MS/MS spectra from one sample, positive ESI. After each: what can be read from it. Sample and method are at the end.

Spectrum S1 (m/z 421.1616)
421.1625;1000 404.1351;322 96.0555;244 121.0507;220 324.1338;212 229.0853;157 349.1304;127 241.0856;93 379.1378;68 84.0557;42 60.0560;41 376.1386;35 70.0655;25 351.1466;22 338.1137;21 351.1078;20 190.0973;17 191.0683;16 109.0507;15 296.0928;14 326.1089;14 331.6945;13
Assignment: Best ion formula, uncertain: C21H21N6O4+. (p = 0.59). Elutes at 1.9 min.
Fragment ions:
- 421.1625 C21H21N6O4+ precursor
- 404.1351 C21H18N5O4+ (loss of NH3)
- 351.1078 C18H15N4O4+ (loss of C3H6N2)
- 338.1137 C18H16N3O4+ (loss of C3H5N3)
- 324.1338 C18H18N3O3+ (loss of C3H3N3O)
- 296.0928 C18H10N5+
- 241.0856 C15H13O3+
- 229.0853 C14H13O3+
- 191.0683 C7H7N6O+
- 190.0973 C10H12N3O+
- 121.0507 C5H5N4+
- 109.0507 C4H5N4+
- 96.0555 C4H6N3+
- 84.0557 C3H6N3+
- 70.0655 C4H8N+

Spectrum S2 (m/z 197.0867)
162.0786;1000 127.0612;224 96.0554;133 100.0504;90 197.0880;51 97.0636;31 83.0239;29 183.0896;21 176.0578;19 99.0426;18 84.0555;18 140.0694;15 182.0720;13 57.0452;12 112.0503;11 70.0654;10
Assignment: Fragments with one fitting formula: 96.0554 C4H6N3+. Elutes at 1.8 min.

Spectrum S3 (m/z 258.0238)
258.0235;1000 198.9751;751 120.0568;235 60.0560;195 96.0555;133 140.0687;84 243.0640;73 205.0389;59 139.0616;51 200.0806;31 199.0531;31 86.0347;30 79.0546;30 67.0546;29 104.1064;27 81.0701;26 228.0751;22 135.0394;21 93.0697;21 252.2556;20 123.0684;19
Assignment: Ranked ion formulas (unconfirmed): C9H8NO8+ (score 0.21, explains 30%). Elutes at 1.7 min.

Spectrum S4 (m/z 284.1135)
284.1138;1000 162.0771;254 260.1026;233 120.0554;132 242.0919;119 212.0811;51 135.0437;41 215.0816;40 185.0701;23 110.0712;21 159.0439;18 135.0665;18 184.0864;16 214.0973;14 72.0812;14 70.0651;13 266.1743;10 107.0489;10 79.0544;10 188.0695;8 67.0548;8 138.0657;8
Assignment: Fragments with one fitting formula: 162.0771 C7H8N5+, 135.0665 C6H7N4+, 120.0554 C6H6N3+, 110.0712 C5H8N3+, 70.0651 C4H8N+. Elutes at 1.9 min.

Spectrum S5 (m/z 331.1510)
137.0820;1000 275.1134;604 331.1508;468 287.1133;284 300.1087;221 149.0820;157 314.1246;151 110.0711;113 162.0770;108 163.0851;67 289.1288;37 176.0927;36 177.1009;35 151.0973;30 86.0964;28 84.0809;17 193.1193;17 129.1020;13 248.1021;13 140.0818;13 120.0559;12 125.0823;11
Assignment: Best ion formula, uncertain: C15H19N6O3+. (p = 0.76). Elutes at 1.9 min.
Fragment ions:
- 331.1508 C15H19N6O3+ precursor
- 314.1246 C15H16N5O3+ (loss of NH3)
- 300.1087 C14H14N5O3+ (loss of CH5N)
- 287.1133 C14H15N4O3+ (loss of CH4N2)
- 275.1134 C13H15N4O3+ (loss of C2H4N2)
- 162.0770 C7H8N5+
- 149.0820 C7H9N4+
- 137.0820 C6H9N4+
- 110.0711 C5H8N3+

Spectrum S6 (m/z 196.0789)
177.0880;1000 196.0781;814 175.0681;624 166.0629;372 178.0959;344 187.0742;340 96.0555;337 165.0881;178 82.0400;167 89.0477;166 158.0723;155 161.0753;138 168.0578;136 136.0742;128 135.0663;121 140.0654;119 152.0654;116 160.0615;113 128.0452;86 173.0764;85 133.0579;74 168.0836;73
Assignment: Best ion formula, uncertain: C10H14NOS+. This scan alone may not settle the call. Much of the strong signal is not assigned to this ion. Elutes at 2.0 min.

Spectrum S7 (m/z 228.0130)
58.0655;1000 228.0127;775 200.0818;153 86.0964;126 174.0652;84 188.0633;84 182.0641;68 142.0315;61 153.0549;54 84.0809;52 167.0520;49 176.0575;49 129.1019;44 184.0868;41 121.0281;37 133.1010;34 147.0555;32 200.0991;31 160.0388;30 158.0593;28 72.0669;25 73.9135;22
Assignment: No confident match or formula. Elutes at 1.8 min.

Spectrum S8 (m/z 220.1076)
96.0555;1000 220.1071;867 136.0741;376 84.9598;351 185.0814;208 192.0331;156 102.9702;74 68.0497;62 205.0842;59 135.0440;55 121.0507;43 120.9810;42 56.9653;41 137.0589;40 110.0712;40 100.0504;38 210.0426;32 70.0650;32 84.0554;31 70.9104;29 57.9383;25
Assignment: Best ion formula, uncertain: C11H14N3O2+. Another ion of the same compound would help confirm this. Elutes at 1.7 min.

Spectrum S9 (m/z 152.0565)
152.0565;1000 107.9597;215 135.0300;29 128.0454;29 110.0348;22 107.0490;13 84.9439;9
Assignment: Ion formula C5H6N5O+; adduct and structure open. Elutes at 1.9 min.

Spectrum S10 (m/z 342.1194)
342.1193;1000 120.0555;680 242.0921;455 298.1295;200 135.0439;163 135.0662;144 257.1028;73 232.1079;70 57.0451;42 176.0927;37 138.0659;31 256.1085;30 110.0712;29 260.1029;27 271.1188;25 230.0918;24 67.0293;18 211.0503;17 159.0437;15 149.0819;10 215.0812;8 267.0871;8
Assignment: [M+H]+ of C16H15N5O4; best candidate, uncertain: CNC1=NC(=Nc2nc(Cc3ccc4c(c3)OCO4)cn2C)C(=O)O1. Likely class: Carboxylic acids and derivatives. (p = 0.54). Elutes at 1.8 min.
Fragment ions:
- 342.1193 C16H16N5O4+ precursor
- 298.1295 C15H16N5O2+ (loss of CO2)
- 257.1028 C13H13N4O2+ (loss of C3H3NO2)
- 256.1085 C14H14N3O2+ (loss of C2H2N2O2)
- 242.0921 C13H12N3O2+
- 232.1079 C12H14N3O2+
- 176.0927 C8H10N5+
- 138.0659 C6H8N3O+
- 135.0662 C6H7N4+
- 135.0439 C8H7O2+
- 120.0555 C6H6N3+
- 110.0712 C5H8N3+
- 57.0451 C2H5N2+
Ranked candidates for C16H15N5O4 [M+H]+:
- CNC1=NC(=Nc2nc(Cc3ccc4c(c3)OCO4)cn2C)C(=O)O1, p=0.54
- clathridine A, CN1C(=O)N=C(Nc2nc(Cc3ccc4c(c3)OCO4)cn2C)C1=O, p=0.11
- not listed, p=0.35

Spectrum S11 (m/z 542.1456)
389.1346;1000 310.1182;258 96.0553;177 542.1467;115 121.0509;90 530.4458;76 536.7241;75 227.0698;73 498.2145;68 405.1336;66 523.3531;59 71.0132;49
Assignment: Fragments with one fitting formula: 121.0509 C5H5N4+, 96.0553 C4H6N3+. Elutes at 1.7 min.

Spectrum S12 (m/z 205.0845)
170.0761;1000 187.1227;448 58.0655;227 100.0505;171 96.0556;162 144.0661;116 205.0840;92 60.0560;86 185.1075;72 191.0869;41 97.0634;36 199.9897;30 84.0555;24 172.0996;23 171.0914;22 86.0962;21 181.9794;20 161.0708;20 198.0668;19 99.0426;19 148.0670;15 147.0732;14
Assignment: Fragments with one fitting formula: 100.0505 C3H6N3O+, 96.0556 C4H6N3+, 58.0655 C3H8N+. Elutes at 1.9 min.

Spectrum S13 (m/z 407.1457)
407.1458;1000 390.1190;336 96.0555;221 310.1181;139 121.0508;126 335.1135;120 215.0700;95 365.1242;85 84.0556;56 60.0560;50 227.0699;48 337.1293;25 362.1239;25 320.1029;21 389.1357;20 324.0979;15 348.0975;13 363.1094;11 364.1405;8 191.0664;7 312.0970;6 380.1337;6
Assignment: Ranked ion formulas (unconfirmed): C20H19N6O4+ (score 0.80, explains 98%). Top candidate: [M+H]+ of C20H18N6O4. Under C20H19N6O4+: peaks explained: 390.1190 C20H16N5O4+, 389.1357 C20H17N6O3+, 365.1242 C19H17N4O4+, 362.1239 C19H16N5O3+, 337.1293 C18H17N4O3+, 335.1135 C18H15N4O3+, 324.0979 C17H14N3O4+, 320.1029 C18H14N3O3+, 310.1181 C17H16N3O3+, 227.0699 C14H11O3+, 215.0700 C13H11O3+, 121.0508 C5H5N4+, 96.0555 C4H6N3+, 84.0556 C3H6N3+. Mass differences fit NH3 to 390.1190. Elutes at 1.6 min.

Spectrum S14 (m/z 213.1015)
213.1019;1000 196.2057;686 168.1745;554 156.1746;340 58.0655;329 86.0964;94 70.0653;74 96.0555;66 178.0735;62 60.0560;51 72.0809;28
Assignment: Fragments with one fitting formula: 86.0964 C5H12N+, 70.0653 C4H8N+, 58.0655 C3H8N+. Elutes at 1.8 min.

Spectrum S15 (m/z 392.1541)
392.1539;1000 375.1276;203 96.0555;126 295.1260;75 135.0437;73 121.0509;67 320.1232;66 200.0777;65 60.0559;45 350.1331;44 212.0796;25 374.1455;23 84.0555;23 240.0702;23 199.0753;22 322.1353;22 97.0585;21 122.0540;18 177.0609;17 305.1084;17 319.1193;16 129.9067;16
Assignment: Ranked ion formulas (unconfirmed): C15H23N5NaO6+ (score 0.16, explains 75%). Mass differences fit NH3 to 375.1276. Fragments with one fitting formula: 121.0509 C5H5N4+, 96.0555 C4H6N3+, 84.0555 C3H6N3+. Elutes at 1.9 min.

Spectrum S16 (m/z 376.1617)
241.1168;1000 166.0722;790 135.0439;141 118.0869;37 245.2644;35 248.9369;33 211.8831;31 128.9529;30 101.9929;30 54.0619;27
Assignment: Ranked ion formulas (unconfirmed): C17H22N5O5+ (score 0.35, explains 69%). Fragments with one fitting formula: 166.0722 C6H8N5O+. Elutes at 1.7 min.

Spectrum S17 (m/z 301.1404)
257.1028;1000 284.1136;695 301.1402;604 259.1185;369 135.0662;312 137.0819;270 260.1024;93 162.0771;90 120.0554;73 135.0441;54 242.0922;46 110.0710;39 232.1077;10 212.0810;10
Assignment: Best ion formula, uncertain: C14H17N6O2+. (p = 0.66). Elutes at 2.0 min.
Fragment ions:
- 301.1402 C14H17N6O2+ precursor
- 284.1136 C14H14N5O2+ (loss of NH3)
- 259.1185 C13H15N4O2+ (loss of CH2N2)
- 257.1028 C13H13N4O2+ (loss of CH4N2)
- 242.0922 C13H12N3O2+ (loss of CH5N3)
- 162.0771 C7H8N5+
- 137.0819 C6H9N4+
- 135.0662 C6H7N4+
- 135.0441 C8H7O2+
- 120.0554 C6H6N3+

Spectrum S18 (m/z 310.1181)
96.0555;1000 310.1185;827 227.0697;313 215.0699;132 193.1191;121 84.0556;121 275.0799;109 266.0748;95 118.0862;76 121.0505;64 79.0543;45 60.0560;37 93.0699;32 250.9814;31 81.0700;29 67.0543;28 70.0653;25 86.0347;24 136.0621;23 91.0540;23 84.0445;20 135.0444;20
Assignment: Ranked ion formulas (unconfirmed): C17H16N3O3+ (score 0.41, explains 72%). Mass differences fit H2O + NH3 to 275.0799. Fragments with one fitting formula: 121.0505 C5H5N4+, 118.0862 C5H12NO2+, 96.0555 C4H6N3+, 84.0556 C3H6N3+. Elutes at 1.9 min.

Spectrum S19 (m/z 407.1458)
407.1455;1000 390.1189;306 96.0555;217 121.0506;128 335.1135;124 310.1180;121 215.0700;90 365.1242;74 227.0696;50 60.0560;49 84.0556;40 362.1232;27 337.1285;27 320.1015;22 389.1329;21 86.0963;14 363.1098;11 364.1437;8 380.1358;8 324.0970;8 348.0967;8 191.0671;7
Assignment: Ranked ion formulas (unconfirmed): C20H19N6O4+ (score 0.71, explains 89%). Top candidate: [M+H]+ of C20H18N6O4. Under C20H19N6O4+: assigned ions: 390.1189 C20H16N5O4+, 365.1242 C19H17N4O4+, 337.1285 C18H17N4O3+, 335.1135 C18H15N4O3+, 310.1180 C17H16N3O3+, 227.0696 C14H11O3+, 215.0700 C13H11O3+, 121.0506 C5H5N4+, 96.0555 C4H6N3+, 84.0556 C3H6N3+. Mass differences fit NH3 to 390.1189. Elutes at 2.0 min.

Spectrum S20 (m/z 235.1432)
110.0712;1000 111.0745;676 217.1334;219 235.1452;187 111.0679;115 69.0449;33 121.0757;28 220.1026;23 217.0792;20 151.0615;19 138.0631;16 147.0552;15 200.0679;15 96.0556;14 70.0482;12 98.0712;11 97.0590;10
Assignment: Mass differences fit H2O to 217.1334. Elutes at 1.7 min.

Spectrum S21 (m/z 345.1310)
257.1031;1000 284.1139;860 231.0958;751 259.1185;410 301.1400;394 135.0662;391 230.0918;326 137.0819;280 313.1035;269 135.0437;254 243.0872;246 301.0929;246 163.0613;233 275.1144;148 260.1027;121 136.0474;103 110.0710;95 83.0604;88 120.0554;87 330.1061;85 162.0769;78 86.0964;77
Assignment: Ranked ion formulas (unconfirmed): C15H17N6O4+ (score 0.33, explains 100%). Mass differences fit CH4O to 313.1035, CO2 to 301.1400. Fragments with one fitting formula: 162.0769 C7H8N5+, 137.0819 C6H9N4+, 135.0662 C6H7N4+, 120.0554 C6H6N3+, 110.0710 C5H8N3+, 86.0964 C5H12N+, 83.0604 C4H7N2+. Elutes at 2.0 min.

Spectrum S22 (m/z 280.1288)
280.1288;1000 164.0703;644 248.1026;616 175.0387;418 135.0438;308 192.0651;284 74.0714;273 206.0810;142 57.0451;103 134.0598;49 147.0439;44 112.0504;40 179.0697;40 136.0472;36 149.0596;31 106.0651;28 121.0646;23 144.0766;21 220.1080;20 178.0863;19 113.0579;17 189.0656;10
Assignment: Likely formula C13H17N3O4 ([M+H]+, ion C13H18N3O4+). (p = 0.75). Elutes at 2.0 min.
Fragment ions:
- 280.1288 C13H18N3O4+ precursor
- 248.1026 C12H14N3O3+ (loss of CH4O)
- 206.0810 C11H12NO3+ (loss of C2H6N2O)
- 192.0651 C10H10NO3+ (loss of C3H8N2O)
- 179.0697 C10H11O3+
- 175.0387 C10H7O3+
- 164.0703 C9H10NO2+
- 149.0596 C9H9O2+
- 147.0439 C9H7O2+
- 135.0438 C8H7O2+
- 134.0598 C8H8NO+
- 112.0504 C4H6N3O+
- 106.0651 C7H8N+
- 57.0451 C2H5N2+

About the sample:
Source given for the study: environmental samples
Instrument: Q Exactive
Method: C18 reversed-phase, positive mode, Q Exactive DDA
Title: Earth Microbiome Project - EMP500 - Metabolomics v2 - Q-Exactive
